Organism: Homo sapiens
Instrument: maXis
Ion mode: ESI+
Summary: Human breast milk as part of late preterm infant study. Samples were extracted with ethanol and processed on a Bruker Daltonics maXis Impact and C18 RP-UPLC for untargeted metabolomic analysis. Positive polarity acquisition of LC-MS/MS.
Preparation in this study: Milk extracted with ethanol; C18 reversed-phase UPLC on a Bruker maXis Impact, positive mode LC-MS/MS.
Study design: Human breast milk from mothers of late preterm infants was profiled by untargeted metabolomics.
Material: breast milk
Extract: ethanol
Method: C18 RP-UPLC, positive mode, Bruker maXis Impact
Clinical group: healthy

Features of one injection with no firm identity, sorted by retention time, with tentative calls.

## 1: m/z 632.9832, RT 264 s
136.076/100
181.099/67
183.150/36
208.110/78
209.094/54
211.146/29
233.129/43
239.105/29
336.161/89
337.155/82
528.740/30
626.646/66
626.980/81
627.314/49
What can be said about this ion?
By mass alone: 136.076 C8H10NO+. No formula scored well. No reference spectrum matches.

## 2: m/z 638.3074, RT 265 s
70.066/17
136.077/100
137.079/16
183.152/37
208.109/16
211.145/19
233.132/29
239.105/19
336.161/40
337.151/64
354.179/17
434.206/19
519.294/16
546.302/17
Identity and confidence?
By mass alone: 136.077 C8H10NO+. No formula scored well. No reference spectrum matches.

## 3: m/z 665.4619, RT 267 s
183.150/61
184.155/9
211.145/82 "C11H19N2O2+"
212.147/15
245.187/14 "C12H25N2O3+"
306.223/7 "C22H28N+"
324.227/18
342.241/100 "C17H32N3O4+"
343.242/20
421.282/18 "C22H37N4O4+"
455.325/7 "C23H43N4O5+"
552.378/10 "C28H50N5O6+"
622.032/22
665.462/63 "precursor"
What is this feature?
C34H61N6O7+; most likely C34H60N6O7 as [M+H]+. No structure assigned. Class: Carboxylic acids and derivatives.

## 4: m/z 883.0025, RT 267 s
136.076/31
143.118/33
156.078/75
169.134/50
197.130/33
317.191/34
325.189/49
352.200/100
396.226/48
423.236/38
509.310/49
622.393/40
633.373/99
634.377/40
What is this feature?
By mass alone: 169.134 C9H17N2O+, 156.078 C6H10N3O2+, 143.118 C7H15N2O+, 136.076 C8H10NO+. No formula scored well. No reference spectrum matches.

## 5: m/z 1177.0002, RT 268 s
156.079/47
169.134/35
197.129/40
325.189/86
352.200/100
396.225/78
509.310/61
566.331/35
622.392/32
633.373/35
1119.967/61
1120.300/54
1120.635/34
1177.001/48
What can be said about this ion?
No formula scored well. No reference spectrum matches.

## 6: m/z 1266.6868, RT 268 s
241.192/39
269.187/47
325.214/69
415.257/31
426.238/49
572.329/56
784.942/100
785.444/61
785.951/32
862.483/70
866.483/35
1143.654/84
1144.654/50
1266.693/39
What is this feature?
No formula scored well. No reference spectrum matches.

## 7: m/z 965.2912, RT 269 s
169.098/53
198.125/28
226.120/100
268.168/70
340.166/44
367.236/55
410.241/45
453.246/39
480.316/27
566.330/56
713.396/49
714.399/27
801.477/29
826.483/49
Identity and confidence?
By mass alone: 169.098 C8H13N2O2+. No formula scored well. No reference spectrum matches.

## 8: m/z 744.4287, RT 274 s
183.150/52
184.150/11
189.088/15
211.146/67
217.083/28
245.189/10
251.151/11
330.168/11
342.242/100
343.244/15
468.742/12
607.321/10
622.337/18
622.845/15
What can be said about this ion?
No formula scored well. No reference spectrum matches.

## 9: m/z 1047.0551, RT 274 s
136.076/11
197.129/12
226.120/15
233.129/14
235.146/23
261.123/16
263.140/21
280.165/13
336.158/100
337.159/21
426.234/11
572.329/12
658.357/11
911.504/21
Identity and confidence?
By mass alone: 136.076 C8H10NO+. No formula scored well. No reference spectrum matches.

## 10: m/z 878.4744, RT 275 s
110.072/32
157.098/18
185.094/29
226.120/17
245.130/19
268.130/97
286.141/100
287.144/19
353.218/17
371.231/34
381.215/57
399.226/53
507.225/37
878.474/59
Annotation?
By mass alone: 157.098 C7H13N2O2+, 110.072 C5H8N3+. No formula scored well. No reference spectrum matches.

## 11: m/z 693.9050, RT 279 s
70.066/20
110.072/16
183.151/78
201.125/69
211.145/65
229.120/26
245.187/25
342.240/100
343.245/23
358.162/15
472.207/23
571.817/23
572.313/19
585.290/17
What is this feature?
By mass alone: 70.066 C4H8N+. No formula scored well. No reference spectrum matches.

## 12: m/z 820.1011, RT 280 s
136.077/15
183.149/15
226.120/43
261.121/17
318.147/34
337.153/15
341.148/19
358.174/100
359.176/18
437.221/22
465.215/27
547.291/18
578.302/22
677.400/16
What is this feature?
No formula scored well. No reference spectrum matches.

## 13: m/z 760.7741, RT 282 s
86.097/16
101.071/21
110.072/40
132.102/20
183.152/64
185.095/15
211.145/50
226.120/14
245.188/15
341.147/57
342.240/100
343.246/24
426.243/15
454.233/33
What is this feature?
By mass alone: 110.072 C5H8N3+, 101.071 C4H9N2O+, 86.097 C5H12N+. No formula scored well. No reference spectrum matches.

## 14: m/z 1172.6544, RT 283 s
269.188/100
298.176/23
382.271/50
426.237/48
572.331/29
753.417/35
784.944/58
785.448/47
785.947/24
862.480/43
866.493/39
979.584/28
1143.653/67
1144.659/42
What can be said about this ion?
Mass differences fit CO to 1144.659. No formula scored well. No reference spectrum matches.

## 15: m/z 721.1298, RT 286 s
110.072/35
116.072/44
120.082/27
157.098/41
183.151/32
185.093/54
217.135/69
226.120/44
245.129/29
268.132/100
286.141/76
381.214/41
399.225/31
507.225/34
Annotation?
By mass alone: 157.098 C7H13N2O2+, 110.072 C5H8N3+. No formula scored well. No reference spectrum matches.

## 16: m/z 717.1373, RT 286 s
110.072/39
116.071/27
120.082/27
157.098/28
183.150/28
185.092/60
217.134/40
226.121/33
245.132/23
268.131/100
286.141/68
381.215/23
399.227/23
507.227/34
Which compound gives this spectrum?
By mass alone: 157.098 C7H13N2O2+, 116.071 C5H10NO2+. No formula scored well. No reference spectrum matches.

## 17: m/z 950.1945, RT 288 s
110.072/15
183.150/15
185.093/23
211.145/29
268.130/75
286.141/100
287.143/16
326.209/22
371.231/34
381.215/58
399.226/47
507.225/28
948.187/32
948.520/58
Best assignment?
By mass alone: 110.072 C5H8N3+. No formula scored well. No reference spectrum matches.

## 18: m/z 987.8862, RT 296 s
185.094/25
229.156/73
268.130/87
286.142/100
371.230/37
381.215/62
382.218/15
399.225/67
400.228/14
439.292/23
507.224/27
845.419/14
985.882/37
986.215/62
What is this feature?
No formula scored well. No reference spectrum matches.

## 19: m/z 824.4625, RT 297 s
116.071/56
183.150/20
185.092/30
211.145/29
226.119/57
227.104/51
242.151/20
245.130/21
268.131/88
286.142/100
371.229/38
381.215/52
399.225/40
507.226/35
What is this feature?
By mass alone: 116.071 C5H10NO2+. No formula scored well. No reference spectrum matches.

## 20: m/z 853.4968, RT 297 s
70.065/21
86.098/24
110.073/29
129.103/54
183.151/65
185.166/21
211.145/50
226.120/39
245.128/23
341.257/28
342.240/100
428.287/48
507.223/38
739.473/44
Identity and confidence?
By mass alone: 129.103 C6H13N2O+, 70.065 C4H8N+. No formula scored well. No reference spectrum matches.

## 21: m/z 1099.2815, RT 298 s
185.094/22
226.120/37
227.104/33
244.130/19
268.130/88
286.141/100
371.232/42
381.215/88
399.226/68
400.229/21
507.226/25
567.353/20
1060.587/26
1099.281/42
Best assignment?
No formula scored well. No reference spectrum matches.

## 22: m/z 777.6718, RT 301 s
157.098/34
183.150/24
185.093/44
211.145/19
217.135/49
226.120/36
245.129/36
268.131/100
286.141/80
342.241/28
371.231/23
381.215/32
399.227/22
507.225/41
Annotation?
No formula scored well. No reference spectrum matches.

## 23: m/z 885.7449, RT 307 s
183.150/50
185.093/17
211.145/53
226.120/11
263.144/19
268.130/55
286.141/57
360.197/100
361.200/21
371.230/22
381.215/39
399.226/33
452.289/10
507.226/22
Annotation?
No formula scored well. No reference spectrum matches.

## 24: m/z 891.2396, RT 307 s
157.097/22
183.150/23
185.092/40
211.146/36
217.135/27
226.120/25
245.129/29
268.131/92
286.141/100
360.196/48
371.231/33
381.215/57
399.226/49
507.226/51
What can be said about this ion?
By mass alone: 157.097 C7H13N2O2+. No formula scored well. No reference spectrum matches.

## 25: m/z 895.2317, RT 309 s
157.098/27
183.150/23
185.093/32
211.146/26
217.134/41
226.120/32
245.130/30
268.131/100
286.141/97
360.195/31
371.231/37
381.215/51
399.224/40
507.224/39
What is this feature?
By mass alone: 157.098 C7H13N2O2+. No formula scored well. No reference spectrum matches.

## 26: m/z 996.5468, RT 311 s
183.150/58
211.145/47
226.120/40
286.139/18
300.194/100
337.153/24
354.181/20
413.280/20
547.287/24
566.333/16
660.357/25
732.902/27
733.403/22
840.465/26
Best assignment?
No formula scored well. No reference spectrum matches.

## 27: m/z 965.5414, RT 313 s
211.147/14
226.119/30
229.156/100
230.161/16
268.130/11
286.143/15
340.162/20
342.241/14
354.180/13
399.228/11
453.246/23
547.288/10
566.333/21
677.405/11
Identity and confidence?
No formula scored well. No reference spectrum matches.

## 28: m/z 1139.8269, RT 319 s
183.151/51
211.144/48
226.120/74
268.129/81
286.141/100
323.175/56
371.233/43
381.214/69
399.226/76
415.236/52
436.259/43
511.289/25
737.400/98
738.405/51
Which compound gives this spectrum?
No formula scored well. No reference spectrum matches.

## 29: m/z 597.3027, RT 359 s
95.086/4
109.100/3
121.100/3
123.119/4
147.116/3
155.009/3
234.057/3
263.235/3
311.259/12 "C19H35O3+"
312.259/4
337.276/100 "C21H37O3+"
338.279/20
339.281/3
What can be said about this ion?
Tentatively the lipid LPI 18:2 (C27H49O12P, [M+H]+).

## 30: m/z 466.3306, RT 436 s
98.096/2
142.030/2
155.012/11
294.317/100 "C20H40N+"
295.320/31
312.327/22 "C20H42NO+"
313.332/7
392.291/5
393.303/4
448.323/5
449.324/3
466.328/14 "precursor"
Which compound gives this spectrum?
Tentatively the lipid LPE O-18:1 (C23H48NO6P, [M+H]+). Another ion of the same compound would help confirm this.
